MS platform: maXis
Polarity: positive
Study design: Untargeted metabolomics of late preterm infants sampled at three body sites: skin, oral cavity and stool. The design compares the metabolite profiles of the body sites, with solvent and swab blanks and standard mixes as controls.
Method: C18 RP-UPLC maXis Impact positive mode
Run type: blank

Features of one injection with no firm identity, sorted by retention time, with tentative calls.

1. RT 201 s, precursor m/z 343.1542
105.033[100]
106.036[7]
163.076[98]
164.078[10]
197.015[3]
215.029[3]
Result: [M+H]+ of C20H22O5; best candidate, uncertain: Di(propylene glycol) dibenzoate, CC(COCC(C)OC(=O)c1ccccc1)OC(=O)c1ccccc1.
Fragment ions: 105.033 C7H5O+; 163.076 C10H11O2+ (C10H12O3 lost)
Possible structures for C20H22O5 [M+H]+ (probability): Di(propylene glycol) dibenzoate, CC(COCC(C)OC(=O)c1ccccc1)OC(=O)c1ccccc1, p=61%; 2-(2-benzoyloxypropoxy)propyl benzoate, CC(COC(=O)c1ccccc1)OCC(C)OC(=O)c1ccccc1, p=11%; 3-(3-benzoyloxypropoxy)propyl benzoate, O=C(OCCCOCCCOC(=O)c1ccccc1)c1ccccc1, p=10%; 2-(1-benzoyloxypropan-2-yloxy)propyl benzoate, CC(COC(=O)c1ccccc1)OC(C)COC(=O)c1ccccc1, p=9%; something else, p=9%

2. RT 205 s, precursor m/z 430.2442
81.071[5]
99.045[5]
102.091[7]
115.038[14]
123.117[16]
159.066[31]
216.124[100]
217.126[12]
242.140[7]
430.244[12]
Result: [M+H]+ of C21H35NO8, probably COC(=O)CCC(=O)OCCN1C(C)(C)CC(OC(=O)CCC(=O)OC)CC1(C)C.
Fragment ions: 81.071 C6H9+; 99.045 C5H7O2+; 102.091 C5H12NO+; 115.038 C5H7O3+; 123.117 C9H15+; 159.066 C7H11O4+; 216.124 C10H18NO4+; 242.140 C12H20NO4+ (C9H16O4 lost); 430.244 precursor
Possible structures for C21H35NO8 [M+H]+ (probability): COC(=O)CCC(=O)OCCN1C(C)(C)CC(OC(=O)CCC(=O)OC)CC1(C)C, p=78%; something else, p=22%

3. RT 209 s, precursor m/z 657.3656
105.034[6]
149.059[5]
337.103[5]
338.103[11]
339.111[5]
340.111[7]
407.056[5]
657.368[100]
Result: Tentative composition C28H58NaO15+. Another ion of the same compound would help confirm this.

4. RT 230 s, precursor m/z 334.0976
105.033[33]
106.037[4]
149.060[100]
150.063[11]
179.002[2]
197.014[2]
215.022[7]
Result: No confident formula. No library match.

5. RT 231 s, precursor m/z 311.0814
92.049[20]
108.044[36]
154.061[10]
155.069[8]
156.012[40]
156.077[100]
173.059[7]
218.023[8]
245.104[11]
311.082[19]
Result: [M+H]+ of C12H14N4O4S, probably Sulfadimethoxine, COc1cc(NS(=O)(=O)c2ccc(N)cc2)nc(OC)n1.
Fragment ions: 92.049 C6H6N+; 108.044 C6H6NO+; 154.061 C6H8N3O2+ (C6H7NO2S lost); 156.012 C6H6NO2S+ (C6H9N3O2 lost); 156.077 C6H10N3O2+ (C6H5NO2S lost); 218.023 C6H8N3O4S+ (C6H7N lost); 245.104 C12H13N4O2+ (H2O2S lost); 311.082 precursor
Possible structures for C12H14N4O4S [M+H]+ (probability): Sulfadimethoxine, COc1cc(NS(=O)(=O)c2ccc(N)cc2)nc(OC)n1, p=79%; sulphamoprine, COc1cc(OC)nc(NS(=O)(=O)c2ccc(N)cc2)n1, p=9%; Sulfadoxine, COc1ncnc(NS(=O)(=O)c2ccc(N)cc2)c1OC, p=5%; something else, p=7%

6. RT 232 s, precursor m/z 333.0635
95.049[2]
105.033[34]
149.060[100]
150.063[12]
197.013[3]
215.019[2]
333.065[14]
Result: [M+Na]+ of C12H14N4O4S, probably Sulfadimethoxine, COc1cc(NS(=O)(=O)c2ccc(N)cc2)nc(OC)n1. Another ion of the same compound would help confirm this.
Fragment ions: 149.060 C9H9O2+ (C3H5N4NaO2S lost); 333.065 precursor

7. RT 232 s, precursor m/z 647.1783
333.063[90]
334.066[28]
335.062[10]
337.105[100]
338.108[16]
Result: Formula candidates: C27H35O18+ 0.16; C34H31O13+ 0.11. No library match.

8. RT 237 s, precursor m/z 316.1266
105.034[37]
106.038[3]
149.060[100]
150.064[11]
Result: [M+H]+ of C18H18O5, probably Diethylene glycol dibenzoate, O=C(OCCOCCOC(=O)c1ccccc1)c1ccccc1. What was isolated is the M+1 isotope of that ion.

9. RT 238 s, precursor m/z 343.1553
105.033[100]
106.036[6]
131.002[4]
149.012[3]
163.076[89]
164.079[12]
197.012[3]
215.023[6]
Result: [M+H]+ of C20H22O5; best candidate, uncertain: Di(propylene glycol) dibenzoate, CC(COCC(C)OC(=O)c1ccccc1)OC(=O)c1ccccc1. Likely class: Benzene and substituted derivatives.
Fragment ions: 105.033 C7H5O+; 163.076 C10H11O2+ (C10H12O3 lost)
Possible structures for C20H22O5 [M+H]+ (probability): Di(propylene glycol) dibenzoate, CC(COCC(C)OC(=O)c1ccccc1)OC(=O)c1ccccc1, p=60%; 2-(2-benzoyloxypropoxy)propyl benzoate, CC(COC(=O)c1ccccc1)OCC(C)OC(=O)c1ccccc1, p=11%; 3-(3-benzoyloxypropoxy)propyl benzoate, O=C(OCCCOCCCOC(=O)c1ccccc1)c1ccccc1, p=10%; 2-(1-benzoyloxypropan-2-yloxy)propyl benzoate, CC(COC(=O)c1ccccc1)OC(C)COC(=O)c1ccccc1, p=9%; something else, p=10%

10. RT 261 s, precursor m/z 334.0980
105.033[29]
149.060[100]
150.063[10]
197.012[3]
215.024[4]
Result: No confident formula. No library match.

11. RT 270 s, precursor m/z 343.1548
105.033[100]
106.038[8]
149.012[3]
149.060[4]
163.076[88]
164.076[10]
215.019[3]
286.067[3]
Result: [M+H]+ of C20H22O5; best candidate, uncertain: Di(propylene glycol) dibenzoate, CC(COCC(C)OC(=O)c1ccccc1)OC(=O)c1ccccc1.
Fragment ions: 105.033 C7H5O+; 163.076 C10H11O2+ (C10H12O3 lost)
Possible structures for C20H22O5 [M+H]+ (probability): Di(propylene glycol) dibenzoate, CC(COCC(C)OC(=O)c1ccccc1)OC(=O)c1ccccc1, p=60%; 2-(2-benzoyloxypropoxy)propyl benzoate, CC(COC(=O)c1ccccc1)OCC(C)OC(=O)c1ccccc1, p=11%; 3-(3-benzoyloxypropoxy)propyl benzoate, O=C(OCCCOCCCOC(=O)c1ccccc1)c1ccccc1, p=10%; 2-(1-benzoyloxypropan-2-yloxy)propyl benzoate, CC(COC(=O)c1ccccc1)OC(C)COC(=O)c1ccccc1, p=9%; something else, p=10%

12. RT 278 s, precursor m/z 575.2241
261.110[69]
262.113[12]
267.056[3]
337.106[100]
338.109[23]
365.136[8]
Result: Tentative composition C31H36NaO9+.

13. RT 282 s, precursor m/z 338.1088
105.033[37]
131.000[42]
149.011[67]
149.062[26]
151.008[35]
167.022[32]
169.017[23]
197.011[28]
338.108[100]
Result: Tentative composition C18H18NaO5+. What was isolated is the M+1 isotope of that ion.

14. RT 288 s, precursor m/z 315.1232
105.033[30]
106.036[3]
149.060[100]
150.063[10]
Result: [M+H]+ of C18H18O5; best candidate, uncertain: Diethylene glycol dibenzoate, O=C(OCCOCCOC(=O)c1ccccc1)c1ccccc1.
Fragment ions: 105.033 C7H5O+; 149.060 C9H9O2+ (C9H10O3 lost)
Possible structures for C18H18O5 [M+H]+ (probability): Diethylene glycol dibenzoate, O=C(OCCOCCOC(=O)c1ccccc1)c1ccccc1, p=56%; something else, p=44%

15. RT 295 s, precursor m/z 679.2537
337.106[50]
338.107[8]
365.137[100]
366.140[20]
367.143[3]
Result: Formula candidates: C40H39O10+ 0.14. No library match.

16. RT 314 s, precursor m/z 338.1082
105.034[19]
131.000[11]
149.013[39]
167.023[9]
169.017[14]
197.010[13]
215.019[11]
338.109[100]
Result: Tentative composition C18H18NaO5+. What was isolated is the M+1 isotope of that ion.

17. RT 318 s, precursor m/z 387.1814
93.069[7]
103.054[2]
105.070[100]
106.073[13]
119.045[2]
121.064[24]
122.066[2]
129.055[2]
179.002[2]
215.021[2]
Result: [M+H]+ of C22H26O6; best candidate, uncertain: Cc1ccc(C2OC3COC(c4ccc(C)cc4)OC3C(C(O)CO)O2)cc1.
Fragment ions: 93.069 C7H9+; 105.070 C8H9+; 121.064 C8H9O+
Possible structures for C22H26O6 [M+H]+ (probability): Cc1ccc(C2OC3COC(c4ccc(C)cc4)OC3C(C(O)CO)O2)cc1, p=51%; Cc1ccc(C2OCC(C3OC(c4ccc(C)cc4)OC3C(O)CO)O2)cc1, p=5%; Cc1ccc(C2OCC(C(O)C(O)C3COC(c4ccc(C)cc4)O3)O2)cc1, p=4%; something else, p=40%

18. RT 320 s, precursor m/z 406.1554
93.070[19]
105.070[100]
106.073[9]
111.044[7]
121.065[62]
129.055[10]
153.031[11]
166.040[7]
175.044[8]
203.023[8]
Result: No confident formula. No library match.

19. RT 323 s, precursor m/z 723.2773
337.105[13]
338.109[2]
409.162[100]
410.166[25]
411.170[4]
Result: Formula candidates: C42H43O11+ 0.13. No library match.

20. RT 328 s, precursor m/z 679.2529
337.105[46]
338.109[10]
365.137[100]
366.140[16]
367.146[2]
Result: Formula candidates: C40H39O10+ 0.13. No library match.

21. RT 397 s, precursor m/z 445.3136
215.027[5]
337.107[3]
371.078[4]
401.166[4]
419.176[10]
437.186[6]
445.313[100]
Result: Tentative composition C22H46NaO7+. Another ion of the same compound would help confirm this.

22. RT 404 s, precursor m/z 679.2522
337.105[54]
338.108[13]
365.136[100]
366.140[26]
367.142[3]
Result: Formula candidates: C40H39O10+ 0.12. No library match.

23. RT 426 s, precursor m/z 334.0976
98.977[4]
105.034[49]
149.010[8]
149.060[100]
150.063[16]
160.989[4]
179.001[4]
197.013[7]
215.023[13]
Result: No confident formula. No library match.

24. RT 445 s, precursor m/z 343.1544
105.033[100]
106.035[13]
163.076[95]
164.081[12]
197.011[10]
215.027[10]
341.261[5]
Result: [M+H]+ of C20H22O5; best candidate, uncertain: Di(propylene glycol) dibenzoate, CC(COCC(C)OC(=O)c1ccccc1)OC(=O)c1ccccc1. Likely class: Benzene and substituted derivatives.
Fragment ions: 105.033 C7H5O+; 163.076 C10H11O2+ (C10H12O3 lost)
Possible structures for C20H22O5 [M+H]+ (probability): Di(propylene glycol) dibenzoate, CC(COCC(C)OC(=O)c1ccccc1)OC(=O)c1ccccc1, p=60%; 2-(2-benzoyloxypropoxy)propyl benzoate, CC(COC(=O)c1ccccc1)OCC(C)OC(=O)c1ccccc1, p=11%; 3-(3-benzoyloxypropoxy)propyl benzoate, O=C(OCCCOCCCOC(=O)c1ccccc1)c1ccccc1, p=10%; 2-(1-benzoyloxypropan-2-yloxy)propyl benzoate, CC(COC(=O)c1ccccc1)OC(C)COC(=O)c1ccccc1, p=9%; something else, p=10%

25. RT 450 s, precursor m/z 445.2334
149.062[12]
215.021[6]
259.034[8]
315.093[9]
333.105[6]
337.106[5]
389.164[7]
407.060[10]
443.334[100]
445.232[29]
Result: Tentative composition C20H39NaO7P+. Some main peaks are unassigned, so the spectrum may be mixed.

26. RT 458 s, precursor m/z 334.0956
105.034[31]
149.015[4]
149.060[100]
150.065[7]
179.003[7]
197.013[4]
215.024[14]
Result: Formula candidates: C15H17N3O4P+ 0.13. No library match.

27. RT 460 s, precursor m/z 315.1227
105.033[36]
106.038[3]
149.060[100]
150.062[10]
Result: [M+H]+ of C18H18O5; probably Diethylene glycol dibenzoate, O=C(OCCOCCOC(=O)c1ccccc1)c1ccccc1 or a near isomer.
Fragment ions: 105.033 C7H5O+; 149.060 C9H9O2+ (C9H10O3 lost)
Possible structures for C18H18O5 [M+H]+ (probability): Diethylene glycol dibenzoate, O=C(OCCOCCOC(=O)c1ccccc1)c1ccccc1, p=42%; something else, p=58%

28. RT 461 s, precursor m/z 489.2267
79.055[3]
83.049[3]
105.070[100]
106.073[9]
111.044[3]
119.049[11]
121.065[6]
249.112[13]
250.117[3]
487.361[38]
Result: Tentative composition C30H33O6+. Another ion of the same compound would help confirm this.
Fragment ions: 105.070 C8H9+; 119.049 C8H7O+; 121.065 C8H9O+; 249.112 C14H17O4+

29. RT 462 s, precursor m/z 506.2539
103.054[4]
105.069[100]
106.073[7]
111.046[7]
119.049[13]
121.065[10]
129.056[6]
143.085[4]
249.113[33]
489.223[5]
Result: Tentatively Cc1ccc(C2OCC(C3OC(c4ccc(C)cc4)OC4COC(c5ccc(C)cc5)OC43)O2)cc1 or a related isomer (C30H32O6, [M+NH4]+).
Fragment ions: 103.054 C8H7+; 105.069 C8H9+; 111.046 C6H7O2+; 119.049 C8H7O+; 121.065 C8H9O+; 129.056 C6H9O3+; 143.085 C11H11+; 249.113 C14H17O4+; 489.223 C30H33O6+ (NH3 lost)
Possible structures for C30H32O6 [M+NH4]+ (probability): Cc1ccc(C2OCC(C3OC(c4ccc(C)cc4)OC4COC(c5ccc(C)cc5)OC43)O2)cc1, p=19%; something else, p=81%

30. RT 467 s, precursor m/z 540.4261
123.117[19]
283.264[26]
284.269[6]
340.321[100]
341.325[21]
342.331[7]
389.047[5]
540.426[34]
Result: Ion C31H58NO6+, likely [M+H]+ of C31H57NO6; structure open. Likely class: Fatty Acyls.
Fragment ions: 123.117 C9H15+; 283.264 C18H35O2+; 340.321 C21H42NO2+; 540.426 precursor
Possible structures for C31H57NO6 [M+H]+ (probability): CCCCCCCCCCCCCCCC(=O)OCCN1C(C)(C)CC(OC(=O)CCC(=O)O)CC1(C)C (in silico), p=23%; something else, p=77%
